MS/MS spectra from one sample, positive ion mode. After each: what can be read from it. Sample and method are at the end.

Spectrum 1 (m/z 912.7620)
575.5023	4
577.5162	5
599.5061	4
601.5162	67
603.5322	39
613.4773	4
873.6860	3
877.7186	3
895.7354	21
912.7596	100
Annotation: Tentative composition C57H102NO7+. Elutes at 594 s.
Peaks: 575.5023: C37H67O4+ | 577.5162: C37H69O4+ | 599.5061: C39H67O4+ | 601.5162: C39H69O4+ | 603.5322: C39H71O4+ | 895.7354: C57H99O7+ (loss of NH3) | 912.7596: precursor

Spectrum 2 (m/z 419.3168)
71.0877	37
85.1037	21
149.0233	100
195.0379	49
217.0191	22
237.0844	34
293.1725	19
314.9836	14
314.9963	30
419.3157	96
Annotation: Tentative composition C26H43O4+. Elutes at 530 s.

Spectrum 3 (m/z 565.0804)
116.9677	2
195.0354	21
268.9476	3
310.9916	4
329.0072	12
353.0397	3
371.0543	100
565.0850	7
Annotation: Ranked ion formulas (unconfirmed): C27H22N2O8PS+, score 0.10. Elutes at 516 s.

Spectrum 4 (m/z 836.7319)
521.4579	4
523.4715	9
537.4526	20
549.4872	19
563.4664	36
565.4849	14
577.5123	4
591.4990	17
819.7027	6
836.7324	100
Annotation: C51H98NO7+; most likely C51H94O7 as [M+NH4]+. No structure assigned. Elutes at 553 s.
Peaks: 521.4579: C33H61O4+ | 523.4715: C33H63O4+ | 537.4526: C33H61O5+ | 549.4872: C35H65O4+ | 563.4664: C35H63O5+ | 565.4849: C35H65O5+ | 591.4990: C37H67O5+ | 819.7027: C51H95O7+ (loss of NH3) | 836.7324: precursor

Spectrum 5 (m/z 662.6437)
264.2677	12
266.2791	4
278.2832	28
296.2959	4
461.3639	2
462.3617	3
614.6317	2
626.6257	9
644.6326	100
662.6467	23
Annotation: A weak lead: Cer 43:2;O2, C43H83NO3, [M+H]+. Elutes at 522 s.
Peaks: 264.2677: C18H34N+ | 278.2832: C19H36N+ | 626.6257: C43H80NO+ (loss of 2 H2O) | 644.6326: C43H82NO2+ (loss of H2O) | 662.6467: precursor

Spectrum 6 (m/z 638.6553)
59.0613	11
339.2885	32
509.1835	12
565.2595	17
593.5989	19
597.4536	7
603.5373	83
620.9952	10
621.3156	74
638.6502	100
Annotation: Neutral losses: C2H7N to 593.5989. Low-mass fragments fit 59.0613 C2H7N2+. Elutes at 514 s.

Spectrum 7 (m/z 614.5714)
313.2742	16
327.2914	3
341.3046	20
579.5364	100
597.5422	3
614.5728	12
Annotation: C37H76NO5+; most likely C37H72O5 as [M+NH4]+. No structure assigned. Elutes at 509 s.
Peaks: 313.2742: C19H37O3+ | 341.3046: C21H41O3+ | 579.5364: C37H71O4+ (loss of H2O + NH3) | 614.5728: precursor

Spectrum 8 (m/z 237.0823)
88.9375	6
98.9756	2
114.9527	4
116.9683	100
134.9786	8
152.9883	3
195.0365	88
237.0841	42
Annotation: Probably not a sample metabolite as such: calcium adduct ion, CaC8H21O3S+. Elutes at 534 s.

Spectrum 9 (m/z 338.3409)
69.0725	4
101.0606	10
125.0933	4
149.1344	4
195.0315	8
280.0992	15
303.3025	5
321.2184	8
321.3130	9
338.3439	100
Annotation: Tentative composition C22H44NO+. Elutes at 552 s.

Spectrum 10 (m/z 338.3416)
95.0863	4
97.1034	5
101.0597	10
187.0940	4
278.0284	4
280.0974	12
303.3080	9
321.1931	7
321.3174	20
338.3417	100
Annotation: The ion is C22H44NO+. Elutes at 529 s.

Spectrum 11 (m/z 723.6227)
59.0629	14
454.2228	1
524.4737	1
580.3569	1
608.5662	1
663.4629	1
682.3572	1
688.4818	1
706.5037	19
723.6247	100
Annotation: Tentative composition C43H83N2O6+. This ion alone may not settle the call. Elutes at 532 s.

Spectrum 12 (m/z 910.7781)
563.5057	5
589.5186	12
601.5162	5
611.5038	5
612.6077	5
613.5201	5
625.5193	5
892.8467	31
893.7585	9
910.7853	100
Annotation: The ion is C58H104NO6+. Elutes at 617 s.
Peaks: 563.5057: C36H67O4+ | 589.5186: C38H69O4+ | 601.5162: C39H69O4+ | 611.5038: C40H67O4+ | 612.6077: C42H78NO+ | 613.5201: C40H69O4+ | 625.5193: C41H69O4+ | 893.7585: C58H101O6+ (loss of NH3) | 910.7853: precursor

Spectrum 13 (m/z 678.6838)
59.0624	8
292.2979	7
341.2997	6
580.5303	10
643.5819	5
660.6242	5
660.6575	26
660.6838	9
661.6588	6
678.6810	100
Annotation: Likely inorganic or metal-containing ion. This scan alone may not settle the call. Elutes at 535 s.

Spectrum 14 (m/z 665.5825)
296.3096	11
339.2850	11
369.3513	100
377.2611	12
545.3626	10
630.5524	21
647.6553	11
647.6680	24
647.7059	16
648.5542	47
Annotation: Tentative composition C45H77O3+. This scan alone may not settle the call. Elutes at 583 s.

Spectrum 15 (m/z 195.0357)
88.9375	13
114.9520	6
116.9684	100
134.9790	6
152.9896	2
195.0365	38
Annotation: Likely inorganic or metal-containing ion. Elutes at 529 s.

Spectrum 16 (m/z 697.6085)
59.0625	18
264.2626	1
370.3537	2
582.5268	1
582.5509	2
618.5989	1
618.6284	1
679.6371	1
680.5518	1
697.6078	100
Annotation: The ion is C41H81N2O6+. This ion alone may not settle the call. Elutes at 525 s.

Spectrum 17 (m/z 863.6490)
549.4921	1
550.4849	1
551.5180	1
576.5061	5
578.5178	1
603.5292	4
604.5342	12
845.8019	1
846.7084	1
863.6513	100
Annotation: Tentative composition C53H92KO6+. Elutes at 591 s.
Peaks: 549.4921: C35H65O4+ | 551.5180: C39H67O+ | 576.5061: C39H69K+• | 578.5178: C39H71K+• | 603.5292: C41H72K+ | 604.5342: C41H73K+• | 863.6513: precursor

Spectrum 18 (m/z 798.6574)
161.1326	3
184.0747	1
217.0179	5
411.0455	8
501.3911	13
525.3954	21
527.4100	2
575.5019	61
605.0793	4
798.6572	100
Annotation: Tentative composition C50H88NO6+. Elutes at 565 s.
Peaks: 161.1326: C12H17+ | 501.3911: C32H53O4+ | 525.3954: C34H53O4+ | 575.5019: C37H67O4+ | 798.6572: precursor

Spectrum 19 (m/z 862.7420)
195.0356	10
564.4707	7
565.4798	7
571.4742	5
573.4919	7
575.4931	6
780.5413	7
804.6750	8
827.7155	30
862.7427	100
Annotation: Tentative composition C53H98NO7+. What was isolated is the M+2 isotope of that ion. Elutes at 546 s.

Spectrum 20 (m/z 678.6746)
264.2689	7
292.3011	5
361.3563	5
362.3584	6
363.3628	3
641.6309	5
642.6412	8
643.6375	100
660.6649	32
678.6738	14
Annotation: A weak lead: Cer 44:1;O2, C44H87NO3, [M+H]+. Elutes at 560 s.
Peaks: 264.2689: C18H34N+ | 292.3011: C20H38N+ | 643.6375: C44H83O2+ (loss of H2O + NH3) | 660.6649: C44H86NO2+ (loss of H2O) | 678.6738: precursor

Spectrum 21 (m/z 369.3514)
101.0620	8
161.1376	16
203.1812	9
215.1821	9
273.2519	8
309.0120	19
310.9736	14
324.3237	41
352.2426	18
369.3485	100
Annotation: No annotation. Elutes at 547 s.

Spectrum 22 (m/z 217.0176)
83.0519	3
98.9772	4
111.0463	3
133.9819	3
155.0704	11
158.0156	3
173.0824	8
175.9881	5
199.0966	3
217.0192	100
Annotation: No confident match or formula. Elutes at 521 s.

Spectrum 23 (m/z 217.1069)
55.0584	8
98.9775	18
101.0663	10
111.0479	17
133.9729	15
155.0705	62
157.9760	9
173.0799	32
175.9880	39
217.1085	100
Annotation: Tentative composition C10H17O5+. This ion alone may not settle the call. Elutes at 547 s.

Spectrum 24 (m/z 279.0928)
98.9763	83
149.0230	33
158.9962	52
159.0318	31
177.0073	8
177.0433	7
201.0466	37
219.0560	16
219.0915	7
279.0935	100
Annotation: The ion is C18H16OP+. Some main peaks are unassigned, so the spectrum may be mixed. Elutes at 521 s.

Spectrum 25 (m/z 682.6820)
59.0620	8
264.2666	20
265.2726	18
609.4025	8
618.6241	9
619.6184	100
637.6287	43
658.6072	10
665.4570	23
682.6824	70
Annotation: Neutral losses: C2H7N to 637.6287. Ranked ion formulas (unconfirmed): C47H88NO+, score 0.14. Elutes at 525 s.

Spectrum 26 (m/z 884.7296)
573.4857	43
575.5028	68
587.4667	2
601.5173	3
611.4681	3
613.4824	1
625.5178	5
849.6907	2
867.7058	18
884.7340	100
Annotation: Tentative composition C55H98NO7+. Elutes at 576 s.
Peaks: 573.4857: C37H65O4+ | 575.5028: C37H67O4+ | 601.5173: C39H69O4+ | 625.5178: C41H69O4+ | 867.7058: C55H95O7+ (loss of NH3) | 884.7340: precursor

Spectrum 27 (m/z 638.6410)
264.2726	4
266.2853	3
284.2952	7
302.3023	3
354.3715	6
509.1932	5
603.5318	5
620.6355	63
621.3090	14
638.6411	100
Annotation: Probably Cer 41:0;O2, C41H83NO3, as [M+H]+. This scan alone may not settle the call. Elutes at 537 s.
Peaks: 266.2853: C18H36N+ | 284.2952: C18H38NO+ | 354.3715: C23H48NO+ | 620.6355: C41H82NO2+ (loss of H2O) | 638.6411: precursor

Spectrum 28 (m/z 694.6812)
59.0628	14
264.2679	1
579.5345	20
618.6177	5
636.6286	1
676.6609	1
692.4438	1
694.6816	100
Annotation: Likely inorganic or metal-containing ion. Elutes at 525 s.

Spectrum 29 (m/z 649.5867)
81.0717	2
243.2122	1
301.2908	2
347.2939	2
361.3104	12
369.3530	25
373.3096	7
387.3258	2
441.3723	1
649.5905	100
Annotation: A weak lead: CE 18:2, C45H76O2, [M+H]+. Elutes at 648 s.
Peaks: 243.2122: C18H27+ | 301.2908: C22H37+ | 347.2939: C23H39O2+ | 361.3104: C24H41O2+ | 369.3530: C27H45+ | 373.3096: C25H41O2+ | 387.3258: C26H43O2+ | 441.3723: C30H49O2+ | 649.5905: precursor

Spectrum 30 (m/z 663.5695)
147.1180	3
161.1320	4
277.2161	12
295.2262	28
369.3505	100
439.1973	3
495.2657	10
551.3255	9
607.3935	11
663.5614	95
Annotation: Ranked ion formulas (unconfirmed): C45H75O3+, score 0.47. Elutes at 570 s.

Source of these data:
Sample origin: Homo sapiens
Clinical group: stopped therapy within 6 months due to arthralgia
Treatment: aromatase inhibitor therapy
Material: serum
Method: positive mode
Time: 3 months
Title: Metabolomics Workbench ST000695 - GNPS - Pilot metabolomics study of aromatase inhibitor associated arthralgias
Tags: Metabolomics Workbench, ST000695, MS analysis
